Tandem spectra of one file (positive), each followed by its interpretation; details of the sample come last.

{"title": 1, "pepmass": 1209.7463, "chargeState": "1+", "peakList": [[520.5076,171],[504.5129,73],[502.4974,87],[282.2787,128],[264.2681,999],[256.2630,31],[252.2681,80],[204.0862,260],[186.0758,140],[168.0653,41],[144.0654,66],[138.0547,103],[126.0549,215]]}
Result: Tentatively GA1 d18:1/16:0, CCCCCCCCCCCCCC=CC(O)C(COC1OC(CO)C(OC2OC(CO)C(OC3OC(CO)C(O)C(OC4OC(CO)C(O)C(O)C4O)C3NC(C)=O)C(O)C2O)C(O)C1O)NC(=O)CCCCCCCCCCCCCCC or a related isomer (C60H110N2O23, [M+H-H2O]+). Estimated probability 0.53. It comes off at 44.3 min.
Annotated peaks: m/z 504.5129 C34H66NO+; m/z 502.4974 C34H64NO+; m/z 282.2787 C18H36NO+; m/z 264.2681 C18H34N+; m/z 252.2681 C17H34N+; m/z 204.0862 C8H14NO5+; m/z 186.0758 C8H12NO4+; m/z 168.0653 C8H10NO3+; m/z 144.0654 C6H10NO3+; m/z 138.0547 C7H8NO2+; m/z 126.0549 C6H8NO2+

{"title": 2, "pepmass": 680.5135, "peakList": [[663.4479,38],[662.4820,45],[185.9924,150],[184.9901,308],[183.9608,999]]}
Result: Tentative composition C36H73NO8P+. What was isolated is the M+2 isotope of that ion. It comes off at 44.3 min.

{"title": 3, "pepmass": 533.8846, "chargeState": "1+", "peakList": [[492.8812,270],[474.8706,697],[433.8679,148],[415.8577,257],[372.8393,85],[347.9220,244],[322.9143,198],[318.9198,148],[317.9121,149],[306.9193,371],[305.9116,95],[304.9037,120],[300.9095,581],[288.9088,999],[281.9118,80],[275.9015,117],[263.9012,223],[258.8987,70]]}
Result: Reads as inorganic or metal-containing ion. Estimated probability 0.80. It comes off at 45.2 min.

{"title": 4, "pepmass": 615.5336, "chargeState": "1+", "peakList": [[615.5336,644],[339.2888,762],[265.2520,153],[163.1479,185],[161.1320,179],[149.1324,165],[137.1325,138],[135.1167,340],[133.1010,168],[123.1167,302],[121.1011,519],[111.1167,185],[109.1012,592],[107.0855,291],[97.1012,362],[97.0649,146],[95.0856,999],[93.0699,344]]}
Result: Likely formula C40H72O5 ([M+H-H2O]+, ion C40H71O4+). Estimated probability 0.86. It comes off at 45.7 min.
Annotated peaks: m/z 615.5336 C40H71O4+ precursor; m/z 339.2888 C21H39O3+; m/z 265.2520 C18H33O+; m/z 163.1479 C12H19+; m/z 161.1320 C12H17+; m/z 149.1324 C11H17+; m/z 137.1325 C10H17+; m/z 135.1167 C10H15+; m/z 133.1010 C10H13+; m/z 123.1167 C9H15+; m/z 121.1011 C9H13+; m/z 111.1167 C8H15+; m/z 109.1012 C8H13+; m/z 107.0855 C8H11+; m/z 97.1012 C7H13+; m/z 97.0649 C6H9O+; m/z 95.0856 C7H11+; m/z 93.0699 C7H9+

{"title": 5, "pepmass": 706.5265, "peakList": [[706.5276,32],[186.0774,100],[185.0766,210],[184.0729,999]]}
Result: A weak lead: PC 30:1, C38H74NO8P, [M+H]+. What was isolated is the M+2 isotope of that ion. Estimated probability 0.55. It comes off at 46.8 min.

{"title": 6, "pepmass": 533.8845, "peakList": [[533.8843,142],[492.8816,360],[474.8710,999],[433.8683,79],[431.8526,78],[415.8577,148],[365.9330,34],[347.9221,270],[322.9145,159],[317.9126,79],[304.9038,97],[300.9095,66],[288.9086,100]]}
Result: Reads as inorganic or metal-containing ion. Estimated probability 0.80. It comes off at 47.2 min.

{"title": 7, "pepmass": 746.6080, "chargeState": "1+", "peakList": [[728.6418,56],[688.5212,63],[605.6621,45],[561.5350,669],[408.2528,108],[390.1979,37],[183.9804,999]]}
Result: Ranked ion formulas (unconfirmed): C41H84N3O6S+ (66% of fragment height). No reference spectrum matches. It comes off at 47.3 min.

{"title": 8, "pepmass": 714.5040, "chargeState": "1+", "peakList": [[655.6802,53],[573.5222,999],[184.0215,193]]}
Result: Tentative composition C37H74NNaO8P+. Likely class: Glycerophospholipids. Estimated probability 0.71. It comes off at 47.9 min.
Annotated peaks: m/z 573.5222 C36H70NaO3+; m/z 184.0215 C5H7NNaO5+

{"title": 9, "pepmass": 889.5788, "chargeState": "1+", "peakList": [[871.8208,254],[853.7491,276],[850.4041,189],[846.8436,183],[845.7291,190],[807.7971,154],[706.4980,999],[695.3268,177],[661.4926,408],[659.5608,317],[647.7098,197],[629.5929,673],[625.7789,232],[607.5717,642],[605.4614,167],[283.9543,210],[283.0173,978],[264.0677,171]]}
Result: Tentative composition C45H87NaO13P+. It comes off at 49.7 min.

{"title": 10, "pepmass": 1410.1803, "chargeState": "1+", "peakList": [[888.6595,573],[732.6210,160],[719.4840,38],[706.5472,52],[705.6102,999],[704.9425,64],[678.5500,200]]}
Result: Tentative composition C78H163N4O12P2+. This ion alone may not settle the call. Much of the strong signal is not assigned to this ion. It comes off at 50.5 min.

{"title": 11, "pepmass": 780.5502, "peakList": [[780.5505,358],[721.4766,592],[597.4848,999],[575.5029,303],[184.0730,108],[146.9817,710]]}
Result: Likely formula C42H80NO8P ([M+Na]+, ion C42H80NNaO8P+). Estimated probability 0.83. It comes off at 51.6 min.
Annotated peaks: m/z 780.5505 C42H80NNaO8P+ precursor; m/z 721.4766 C39H71NaO8P+ (loss of C3H9N); m/z 146.9817 C2H5NaO4P+

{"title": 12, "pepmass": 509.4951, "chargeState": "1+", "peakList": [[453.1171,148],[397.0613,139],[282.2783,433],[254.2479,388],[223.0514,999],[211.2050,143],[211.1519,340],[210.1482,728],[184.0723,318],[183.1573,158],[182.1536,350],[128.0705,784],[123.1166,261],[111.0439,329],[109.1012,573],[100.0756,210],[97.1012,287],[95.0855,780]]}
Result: Small ions: 128.0705 C6H10NO2+, 123.1166 C9H15+, 111.0439 C6H7O2+, 109.1012 C8H13+, 100.0756 C5H10NO+, 97.1012 C7H13+, 95.0855 C7H11+. No formula scored well. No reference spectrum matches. It comes off at 52.7 min.

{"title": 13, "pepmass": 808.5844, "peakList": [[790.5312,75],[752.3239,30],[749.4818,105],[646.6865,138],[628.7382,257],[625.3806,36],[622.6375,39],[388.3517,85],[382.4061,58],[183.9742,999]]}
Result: Tentative composition C46H83NO8P+. Much of the strong signal is not assigned to this ion. It comes off at 52.8 min.

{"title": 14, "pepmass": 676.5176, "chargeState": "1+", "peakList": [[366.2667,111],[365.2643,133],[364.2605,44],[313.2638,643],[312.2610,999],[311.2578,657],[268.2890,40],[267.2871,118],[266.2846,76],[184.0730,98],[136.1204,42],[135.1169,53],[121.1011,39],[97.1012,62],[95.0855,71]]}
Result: Small ions: 135.1169 C10H15+, 97.1012 C7H13+, 95.0855 C7H11+. No formula scored well. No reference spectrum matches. It comes off at 53.2 min.

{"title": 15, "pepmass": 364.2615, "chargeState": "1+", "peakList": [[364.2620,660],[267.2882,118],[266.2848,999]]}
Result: Likely the lipid SPBP 18:0;O2 (C18H40NO5P, [M+H-H2O]+). Estimated probability 0.74. It comes off at 53.7 min.
Annotated peaks: m/z 364.2620 C18H39NO4P+ precursor; m/z 266.2848 C18H36N+ (loss of H3PO4)

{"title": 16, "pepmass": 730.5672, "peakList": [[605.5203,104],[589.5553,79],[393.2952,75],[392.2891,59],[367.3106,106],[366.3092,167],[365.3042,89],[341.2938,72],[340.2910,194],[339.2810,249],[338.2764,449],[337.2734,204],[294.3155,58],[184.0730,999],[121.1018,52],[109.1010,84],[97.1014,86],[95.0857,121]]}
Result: Small ions: 121.1018 C9H13+, 109.1010 C8H13+, 97.1014 C7H13+, 95.0857 C7H11+. No formula scored well. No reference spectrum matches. It comes off at 57.6 min.

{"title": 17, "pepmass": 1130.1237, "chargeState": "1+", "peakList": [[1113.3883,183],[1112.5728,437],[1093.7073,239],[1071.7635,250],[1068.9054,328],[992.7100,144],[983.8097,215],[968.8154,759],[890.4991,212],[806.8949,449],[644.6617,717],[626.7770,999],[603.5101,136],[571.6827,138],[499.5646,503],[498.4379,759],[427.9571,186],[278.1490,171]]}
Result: Tentative composition C72H145N4O4+. This ion alone may not settle the call. Much of the strong signal is not assigned to this ion. It comes off at 58.6 min.

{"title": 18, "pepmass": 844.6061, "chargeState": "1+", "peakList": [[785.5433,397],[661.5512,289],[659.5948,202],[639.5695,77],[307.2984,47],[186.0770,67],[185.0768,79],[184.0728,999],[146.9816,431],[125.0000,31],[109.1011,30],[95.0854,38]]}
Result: Tentative composition C46H87NO10P+. Estimated probability 0.66. It comes off at 59.1 min.
Annotated peaks: m/z 661.5512 C38H78O6P+; m/z 659.5948 C43H79O4+; m/z 639.5695 C43H75O3+; m/z 307.2984 C21H39O+; m/z 184.0728 C5H15NO4P+

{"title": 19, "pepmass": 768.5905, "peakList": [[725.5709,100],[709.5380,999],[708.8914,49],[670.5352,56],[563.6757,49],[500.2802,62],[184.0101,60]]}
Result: A weak lead: PC 36:2, C44H84NO8P, [M+H-H2O]+. Estimated probability 0.68. It comes off at 59.2 min.
Annotated peaks: m/z 725.5709 C42H80NO6P+•; m/z 709.5380 C41H76NO6P+•; m/z 670.5352 C42H73NO3P+ (loss of C2H10O4)

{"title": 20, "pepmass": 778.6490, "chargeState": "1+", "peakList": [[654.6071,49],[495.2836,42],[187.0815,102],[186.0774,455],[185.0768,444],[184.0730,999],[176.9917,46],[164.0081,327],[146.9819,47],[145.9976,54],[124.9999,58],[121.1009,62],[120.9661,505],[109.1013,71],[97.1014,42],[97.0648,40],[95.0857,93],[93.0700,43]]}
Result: Small ions: 121.1009 C9H13+, 109.1013 C8H13+, 95.0857 C7H11+. No formula scored well. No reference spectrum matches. It comes off at 60.4 min.

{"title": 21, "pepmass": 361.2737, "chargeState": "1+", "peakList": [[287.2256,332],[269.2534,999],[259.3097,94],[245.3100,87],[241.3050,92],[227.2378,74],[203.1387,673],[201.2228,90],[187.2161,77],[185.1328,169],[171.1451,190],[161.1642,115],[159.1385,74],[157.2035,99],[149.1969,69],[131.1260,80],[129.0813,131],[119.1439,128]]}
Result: Tentative composition C23H37O3+. Much of the strong signal is not assigned to this ion. It comes off at 62.4 min.

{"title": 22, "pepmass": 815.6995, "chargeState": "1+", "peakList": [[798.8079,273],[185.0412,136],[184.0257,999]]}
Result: Tentative composition C47H96N2O6P+. A better scan would help confirm this. It comes off at 63.6 min.

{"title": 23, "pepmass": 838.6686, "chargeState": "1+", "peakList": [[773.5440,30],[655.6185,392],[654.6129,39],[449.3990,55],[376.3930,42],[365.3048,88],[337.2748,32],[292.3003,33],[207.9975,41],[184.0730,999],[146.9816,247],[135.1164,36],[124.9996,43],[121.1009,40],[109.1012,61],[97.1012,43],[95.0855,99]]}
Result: Small ions: 109.1012 C8H13+, 95.0855 C7H11+. No formula scored well. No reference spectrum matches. It comes off at 65.2 min.

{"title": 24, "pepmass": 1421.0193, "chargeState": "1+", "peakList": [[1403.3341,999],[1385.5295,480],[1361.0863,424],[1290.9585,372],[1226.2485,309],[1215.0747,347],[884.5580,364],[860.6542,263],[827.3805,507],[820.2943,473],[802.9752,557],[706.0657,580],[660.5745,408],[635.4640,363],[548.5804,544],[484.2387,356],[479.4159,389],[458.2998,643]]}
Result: Tentative composition C77H148NO17P2+. A better scan would help confirm this. Much of the strong signal is not assigned to this ion. It comes off at 65.7 min.

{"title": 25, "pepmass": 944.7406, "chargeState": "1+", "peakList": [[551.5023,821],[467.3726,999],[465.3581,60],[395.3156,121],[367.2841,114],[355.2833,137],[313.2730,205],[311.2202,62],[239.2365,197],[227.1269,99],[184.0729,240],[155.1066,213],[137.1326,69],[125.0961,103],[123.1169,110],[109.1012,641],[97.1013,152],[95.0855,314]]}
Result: Small ions: 155.1066 C9H15O2+, 137.1326 C10H17+, 125.0961 C8H13O+, 123.1169 C9H15+, 109.1012 C8H13+, 97.1013 C7H13+, 95.0855 C7H11+. No formula scored well. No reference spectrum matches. It comes off at 66.3 min.

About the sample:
Organism: Homo sapiens
Instrument: LTQ Orbitrap Velos
Extract: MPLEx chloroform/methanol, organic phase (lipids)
Treatment: mock infection
Time: 48 h
Material: cultured lung cells, lipid extract
Method: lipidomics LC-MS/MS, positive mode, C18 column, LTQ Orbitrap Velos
Strain: Calu-3
Title: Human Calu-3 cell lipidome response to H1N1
